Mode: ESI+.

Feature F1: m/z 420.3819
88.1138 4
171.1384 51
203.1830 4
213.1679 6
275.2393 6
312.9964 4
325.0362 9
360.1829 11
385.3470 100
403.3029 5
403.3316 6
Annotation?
Precursor loses H2O + NH3 to 385.3470. Likely formula C27H46O2 ([M+NH4]+, ion C27H50NO2+). (p = 0.73). RT = 143 s.
Ranked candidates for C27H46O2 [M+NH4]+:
15alpha-Hydroxycholestene, CC(C)CCCC(C)C1CC(O)C2=C3CCC4CC(O)CCC4(C)C3CCC21C: 0.06
26-hydroxycholesterol, CC(CO)CCCC(C)C1CCC2C3CC=C4CC(O)CCC4(C)C3CCC12C: 0.06
21-phenyl heneicosanoic acid, O=C(O)CCCCCCCCCCCCCCCCCCCCc1ccccc1: 0.06
something else: 0.82

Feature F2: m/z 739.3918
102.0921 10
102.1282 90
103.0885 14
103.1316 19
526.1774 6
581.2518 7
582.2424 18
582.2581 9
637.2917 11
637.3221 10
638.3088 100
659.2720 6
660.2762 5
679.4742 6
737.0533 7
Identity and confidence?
By mass alone: 102.1282 C6H16N+, 102.0921 C5H12NO+. No formula scored well. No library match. RT = 156 s

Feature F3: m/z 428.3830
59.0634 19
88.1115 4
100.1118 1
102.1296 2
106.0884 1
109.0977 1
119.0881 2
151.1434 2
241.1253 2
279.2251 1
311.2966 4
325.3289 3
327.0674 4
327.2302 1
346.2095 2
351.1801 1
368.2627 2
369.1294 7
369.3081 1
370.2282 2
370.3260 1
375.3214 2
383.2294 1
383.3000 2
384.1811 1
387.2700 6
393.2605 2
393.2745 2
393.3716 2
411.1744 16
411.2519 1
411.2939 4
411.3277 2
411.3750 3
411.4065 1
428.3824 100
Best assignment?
By mass alone: 100.1118 C6H14N+, 88.1115 C5H14N+. No formula scored well. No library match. RT = 145 s

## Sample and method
Source: Homo sapiens
Study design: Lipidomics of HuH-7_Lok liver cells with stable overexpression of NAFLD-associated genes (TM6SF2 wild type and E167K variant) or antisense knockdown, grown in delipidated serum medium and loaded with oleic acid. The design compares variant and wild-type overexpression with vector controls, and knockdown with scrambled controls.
Medium: delipidated serum DMEM
Dose: 200 uM
Genotype: mock
Method: positive mode QTOF
Material: cells
Strain: HuH-7_Lok
Time: 24 hours
Treatment: BSA-oleic acid
Data set: Metabolomics Workbench ST000680 - GNPS - Functional genomics study on Non Alcoholic fatty liver disease (NAFLD) - part III
Tags: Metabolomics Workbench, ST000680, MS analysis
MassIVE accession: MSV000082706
